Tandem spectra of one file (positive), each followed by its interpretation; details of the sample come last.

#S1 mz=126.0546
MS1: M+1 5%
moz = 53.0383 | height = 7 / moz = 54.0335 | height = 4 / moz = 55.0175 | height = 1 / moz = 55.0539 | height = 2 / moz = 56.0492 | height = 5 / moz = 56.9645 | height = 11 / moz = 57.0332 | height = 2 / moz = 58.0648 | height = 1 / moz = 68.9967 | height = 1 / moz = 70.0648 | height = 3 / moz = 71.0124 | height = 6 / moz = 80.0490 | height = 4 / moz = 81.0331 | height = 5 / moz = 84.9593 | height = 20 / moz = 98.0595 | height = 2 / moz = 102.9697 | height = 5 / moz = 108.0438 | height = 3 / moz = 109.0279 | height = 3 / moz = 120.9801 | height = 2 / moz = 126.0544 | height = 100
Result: Ion C6H8NO2+, likely [M+H]+ of C6H7NO2; structure open. (p = 0.80). It comes off at 12.9 min. Collision energy 35.
Peak assignments: m/z 126.0544 C6H8NO2+ precursor; m/z 109.0279 C6H5O2+ (loss of NH3); m/z 108.0438 C6H6NO+ (loss of H2O); m/z 98.0595 C5H8NO+ (loss of CO); m/z 81.0331 C5H5O+ (loss of CH3NO); m/z 80.0490 C5H6N+ (loss of CH2O2); m/z 71.0124 C3H3O2+ (loss of C3H5N); m/z 70.0648 C4H8N+ (loss of C2O2); m/z 68.9967 C3HO2+ (loss of C3H7N); m/z 57.0332 C3H5O+ (loss of C3H3NO); m/z 56.0492 C3H6N+ (loss of C3H2O2); m/z 55.0539 C4H7+ (loss of C2HNO2); m/z 55.0175 C3H3O+ (loss of C3H5NO); m/z 54.0335 C3H4N+ (loss of C3H4O2); m/z 53.0383 C4H5+ (loss of C2H3NO2)
Possible structures for C6H7NO2 [M+H]+ (probability): 9% 7-methyl-4H-1,4-oxazepin-5-one, CC1=CC(=O)NC=CO1; 6% 2-methyl-4H-1,4-oxazepin-5-one, CC1=CNC(=O)C=CO1; 4% Cc1occc(=O)c1N (in silico); 3% 2-methyl-1,4-oxazepin-6-ol, CC1=CN=CC(O)=CO1; 3% Cc1c(N)occc1=O (in silico); 75% other

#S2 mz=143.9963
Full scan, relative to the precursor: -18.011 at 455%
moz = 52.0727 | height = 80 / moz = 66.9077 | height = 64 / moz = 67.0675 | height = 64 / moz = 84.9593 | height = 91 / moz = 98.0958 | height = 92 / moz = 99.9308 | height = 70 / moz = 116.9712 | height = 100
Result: Reads as inorganic or metal-containing ion. A better scan would help confirm this. (p = 0.75). It comes off at 13.0 min. Collision energy 35.

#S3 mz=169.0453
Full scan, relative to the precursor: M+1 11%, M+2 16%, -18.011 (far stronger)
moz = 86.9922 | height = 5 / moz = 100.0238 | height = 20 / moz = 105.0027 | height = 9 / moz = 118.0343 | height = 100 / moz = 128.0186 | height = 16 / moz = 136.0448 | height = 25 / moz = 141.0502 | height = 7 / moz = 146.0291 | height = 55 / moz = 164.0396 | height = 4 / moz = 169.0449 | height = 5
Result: Reads as magnesium adduct ion (MgC5H9N2O3+). (p = 0.91). It comes off at 12.9 min. Collision energy 35.

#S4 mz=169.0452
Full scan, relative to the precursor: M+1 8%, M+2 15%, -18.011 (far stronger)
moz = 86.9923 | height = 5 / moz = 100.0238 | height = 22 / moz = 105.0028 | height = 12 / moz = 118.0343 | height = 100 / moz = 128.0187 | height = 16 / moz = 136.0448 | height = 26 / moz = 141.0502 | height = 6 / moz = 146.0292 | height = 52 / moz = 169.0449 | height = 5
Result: Reads as magnesium adduct ion (MgC5H9N2O3+). (p = 0.91). It comes off at 13.0 min. Collision energy 35.

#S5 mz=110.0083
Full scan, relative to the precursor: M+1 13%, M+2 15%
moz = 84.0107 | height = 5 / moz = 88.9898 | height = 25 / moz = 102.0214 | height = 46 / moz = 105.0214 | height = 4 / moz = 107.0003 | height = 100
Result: Reads as magnesium adduct ion (MgC3H4NO2+). A better scan would help confirm this. (p = 0.94). It comes off at 12.9 min. Collision energy 35.

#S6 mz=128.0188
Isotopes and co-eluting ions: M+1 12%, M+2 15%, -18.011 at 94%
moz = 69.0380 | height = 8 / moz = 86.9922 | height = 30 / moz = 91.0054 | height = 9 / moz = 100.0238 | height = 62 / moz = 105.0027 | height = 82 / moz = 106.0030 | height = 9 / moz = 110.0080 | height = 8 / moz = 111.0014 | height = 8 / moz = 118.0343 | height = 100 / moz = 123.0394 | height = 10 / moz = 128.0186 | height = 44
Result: Reads as magnesium adduct ion (MgC3H6NO3+). (p = 0.73). It comes off at 13.0 min. Collision energy 35.

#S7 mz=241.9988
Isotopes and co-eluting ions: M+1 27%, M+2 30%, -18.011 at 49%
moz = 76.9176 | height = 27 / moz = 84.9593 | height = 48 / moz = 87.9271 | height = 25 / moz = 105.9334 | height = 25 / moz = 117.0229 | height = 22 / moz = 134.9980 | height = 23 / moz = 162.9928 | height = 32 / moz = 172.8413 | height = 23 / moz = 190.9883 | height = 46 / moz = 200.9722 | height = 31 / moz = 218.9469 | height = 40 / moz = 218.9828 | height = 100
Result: Reads as inorganic or metal-containing ion. (p = 0.65). It comes off at 13.0 min. Collision energy 35.

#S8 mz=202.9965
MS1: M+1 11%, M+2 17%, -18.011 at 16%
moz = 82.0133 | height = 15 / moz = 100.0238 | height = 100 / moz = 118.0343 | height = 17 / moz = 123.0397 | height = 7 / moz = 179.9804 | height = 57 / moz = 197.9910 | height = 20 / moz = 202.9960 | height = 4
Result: Reads as magnesium adduct ion (MgC4H7N2O4S+). (p = 0.50). It comes off at 12.9 min. Collision energy 35.

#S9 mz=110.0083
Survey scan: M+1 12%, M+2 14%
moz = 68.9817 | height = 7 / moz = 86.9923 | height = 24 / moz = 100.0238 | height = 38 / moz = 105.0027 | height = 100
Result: Reads as magnesium adduct ion (MgC3H4NO2+). (p = 0.97). It comes off at 13.0 min. Collision energy 35.

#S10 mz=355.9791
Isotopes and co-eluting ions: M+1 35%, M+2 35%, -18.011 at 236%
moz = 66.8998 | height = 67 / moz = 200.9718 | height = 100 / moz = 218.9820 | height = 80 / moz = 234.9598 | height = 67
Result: Reads as inorganic or metal-containing ion. (p = 0.65). It comes off at 12.9 min. Collision energy 35.

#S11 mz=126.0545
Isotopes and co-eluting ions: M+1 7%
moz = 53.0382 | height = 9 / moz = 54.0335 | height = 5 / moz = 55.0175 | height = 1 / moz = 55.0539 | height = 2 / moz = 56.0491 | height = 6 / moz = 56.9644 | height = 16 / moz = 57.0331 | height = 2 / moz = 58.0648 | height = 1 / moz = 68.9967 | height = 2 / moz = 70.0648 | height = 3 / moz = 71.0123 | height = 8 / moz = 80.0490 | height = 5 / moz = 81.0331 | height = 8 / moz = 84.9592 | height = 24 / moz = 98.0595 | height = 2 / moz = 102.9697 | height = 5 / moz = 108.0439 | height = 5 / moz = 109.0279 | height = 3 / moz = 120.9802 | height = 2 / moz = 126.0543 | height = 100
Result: Ion C6H8NO2+, likely [M+H]+ of C6H7NO2; structure open. (p = 0.80). It comes off at 12.9 min. Collision energy 35.
Peak assignments: m/z 126.0543 C6H8NO2+ precursor; m/z 109.0279 C6H5O2+ (loss of NH3); m/z 108.0439 C6H6NO+ (loss of H2O); m/z 98.0595 C5H8NO+ (loss of CO); m/z 81.0331 C5H5O+ (loss of CH3NO); m/z 80.0490 C5H6N+ (loss of CH2O2); m/z 71.0123 C3H3O2+ (loss of C3H5N); m/z 70.0648 C4H8N+ (loss of C2O2); m/z 68.9967 C3HO2+ (loss of C3H7N); m/z 57.0331 C3H5O+ (loss of C3H3NO); m/z 56.0491 C3H6N+ (loss of C3H2O2); m/z 55.0539 C4H7+ (loss of C2HNO2); m/z 55.0175 C3H3O+ (loss of C3H5NO); m/z 54.0335 C3H4N+ (loss of C3H4O2); m/z 53.0382 C4H5+ (loss of C2H3NO2)
Possible structures for C6H7NO2 [M+H]+ (probability): 9% 7-methyl-4H-1,4-oxazepin-5-one, CC1=CC(=O)NC=CO1; 6% 2-methyl-4H-1,4-oxazepin-5-one, CC1=CNC(=O)C=CO1; 4% Cc1occc(=O)c1N (in silico); 3% 2-methyl-1,4-oxazepin-6-ol, CC1=CN=CC(O)=CO1; 3% Cc1c(N)occc1=O (in silico); 75% other

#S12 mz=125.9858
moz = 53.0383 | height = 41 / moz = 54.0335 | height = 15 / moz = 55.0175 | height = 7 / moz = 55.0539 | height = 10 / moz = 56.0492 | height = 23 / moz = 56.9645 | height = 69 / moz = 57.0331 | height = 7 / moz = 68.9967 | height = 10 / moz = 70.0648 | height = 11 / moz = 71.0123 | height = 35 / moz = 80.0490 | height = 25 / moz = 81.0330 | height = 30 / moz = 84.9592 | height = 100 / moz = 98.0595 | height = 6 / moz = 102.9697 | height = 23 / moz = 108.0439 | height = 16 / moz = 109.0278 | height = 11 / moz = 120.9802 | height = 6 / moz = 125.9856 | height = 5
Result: No annotation. The spectrum may be mixed. It comes off at 12.9 min. Collision energy 35.

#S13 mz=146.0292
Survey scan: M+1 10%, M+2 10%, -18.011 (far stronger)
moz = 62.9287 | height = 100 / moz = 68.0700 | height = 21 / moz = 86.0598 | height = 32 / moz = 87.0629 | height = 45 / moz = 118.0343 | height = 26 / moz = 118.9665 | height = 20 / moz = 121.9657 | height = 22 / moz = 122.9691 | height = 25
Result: Losses from the precursor: CO to 118.0343. It comes off at 12.9 min. Collision energy 35.

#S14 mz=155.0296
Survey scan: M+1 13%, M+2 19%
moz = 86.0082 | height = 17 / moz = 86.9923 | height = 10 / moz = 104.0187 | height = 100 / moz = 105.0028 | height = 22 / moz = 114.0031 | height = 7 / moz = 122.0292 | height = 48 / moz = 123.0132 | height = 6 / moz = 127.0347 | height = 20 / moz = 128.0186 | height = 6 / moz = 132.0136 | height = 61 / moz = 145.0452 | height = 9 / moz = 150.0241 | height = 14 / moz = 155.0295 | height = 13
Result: Reads as magnesium adduct ion (MgC4H7N2O3+). (p = 0.73). It comes off at 12.9 min. Collision energy 35.

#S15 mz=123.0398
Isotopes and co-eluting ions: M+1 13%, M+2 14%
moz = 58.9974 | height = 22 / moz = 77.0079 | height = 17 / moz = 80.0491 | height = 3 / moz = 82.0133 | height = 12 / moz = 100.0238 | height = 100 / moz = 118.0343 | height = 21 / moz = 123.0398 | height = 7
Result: Reads as magnesium adduct ion (MgC4H7N2O+). A better scan would help confirm this. (p = 0.90). It comes off at 12.9 min. Collision energy 35.

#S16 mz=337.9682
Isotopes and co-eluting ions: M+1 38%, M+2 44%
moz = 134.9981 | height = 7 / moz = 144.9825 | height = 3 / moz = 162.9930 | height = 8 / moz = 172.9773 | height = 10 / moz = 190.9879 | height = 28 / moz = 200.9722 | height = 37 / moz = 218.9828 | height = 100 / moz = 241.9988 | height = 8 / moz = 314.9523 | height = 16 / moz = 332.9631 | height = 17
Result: Reads as inorganic or metal-containing ion. (p = 0.80). It comes off at 12.9 min. Collision energy 35.

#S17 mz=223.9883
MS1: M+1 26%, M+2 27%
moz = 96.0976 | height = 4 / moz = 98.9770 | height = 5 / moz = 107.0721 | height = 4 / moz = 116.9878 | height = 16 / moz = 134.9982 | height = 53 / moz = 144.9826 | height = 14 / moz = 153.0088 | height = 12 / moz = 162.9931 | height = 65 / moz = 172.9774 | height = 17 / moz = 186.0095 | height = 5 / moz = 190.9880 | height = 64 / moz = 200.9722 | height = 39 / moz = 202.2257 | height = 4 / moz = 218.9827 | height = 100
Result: Reads as inorganic or metal-containing ion. A better scan would help confirm this. (p = 0.78). It comes off at 13.0 min. Collision energy 35.

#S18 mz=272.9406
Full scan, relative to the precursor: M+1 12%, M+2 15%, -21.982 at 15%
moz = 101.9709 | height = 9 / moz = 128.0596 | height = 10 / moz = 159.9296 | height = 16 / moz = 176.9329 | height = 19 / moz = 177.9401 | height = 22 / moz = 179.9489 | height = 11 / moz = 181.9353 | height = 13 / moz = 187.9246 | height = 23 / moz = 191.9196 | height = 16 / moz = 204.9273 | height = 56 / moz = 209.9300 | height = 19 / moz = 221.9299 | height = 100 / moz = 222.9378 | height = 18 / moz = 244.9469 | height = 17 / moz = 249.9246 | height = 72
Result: Reads as inorganic or metal-containing ion. (p = 0.80). It comes off at 13.0 min. Collision energy 35.

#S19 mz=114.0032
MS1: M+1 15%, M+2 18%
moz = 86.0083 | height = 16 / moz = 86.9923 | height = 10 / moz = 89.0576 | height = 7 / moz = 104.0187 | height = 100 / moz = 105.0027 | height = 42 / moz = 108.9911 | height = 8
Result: Reads as magnesium adduct ion (MgC2H4NO3+). (p = 0.91). It comes off at 12.9 min. Collision energy 35.

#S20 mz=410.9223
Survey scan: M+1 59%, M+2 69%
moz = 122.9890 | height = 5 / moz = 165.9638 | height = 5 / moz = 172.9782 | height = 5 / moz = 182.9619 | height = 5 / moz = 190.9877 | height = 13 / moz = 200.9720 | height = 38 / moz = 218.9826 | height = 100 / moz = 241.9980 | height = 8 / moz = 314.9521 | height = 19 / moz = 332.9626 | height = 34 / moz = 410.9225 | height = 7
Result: Reads as inorganic or metal-containing ion. (p = 0.80). It comes off at 12.9 min. Collision energy 35.

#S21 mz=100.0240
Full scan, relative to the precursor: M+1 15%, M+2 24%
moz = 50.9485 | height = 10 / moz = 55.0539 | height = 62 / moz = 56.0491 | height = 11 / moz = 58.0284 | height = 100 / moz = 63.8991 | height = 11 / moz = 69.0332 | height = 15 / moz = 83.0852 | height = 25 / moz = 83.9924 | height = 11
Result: Unassigned. It comes off at 12.9 min. Collision energy 35.

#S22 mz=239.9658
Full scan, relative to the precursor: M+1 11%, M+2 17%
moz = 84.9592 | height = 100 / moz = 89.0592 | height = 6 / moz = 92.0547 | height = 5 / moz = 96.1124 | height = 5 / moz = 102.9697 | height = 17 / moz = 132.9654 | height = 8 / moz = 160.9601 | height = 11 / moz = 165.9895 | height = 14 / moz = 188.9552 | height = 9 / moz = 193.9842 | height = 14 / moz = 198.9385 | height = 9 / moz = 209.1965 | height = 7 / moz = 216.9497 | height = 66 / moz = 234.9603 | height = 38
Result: Reads as inorganic or metal-containing ion. (p = 0.80). It comes off at 12.9 min. Collision energy 35.

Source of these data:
Organism: Homo sapiens
Mass spectrometer: Obitrap ID-X Tribrid
Time: 219 days post-mortem
Method: HILIC, positive ESI, metabolomics
Clinical group: deceased body donor
Decomposition stage: Skeletonised
Material: tibial bone
Study: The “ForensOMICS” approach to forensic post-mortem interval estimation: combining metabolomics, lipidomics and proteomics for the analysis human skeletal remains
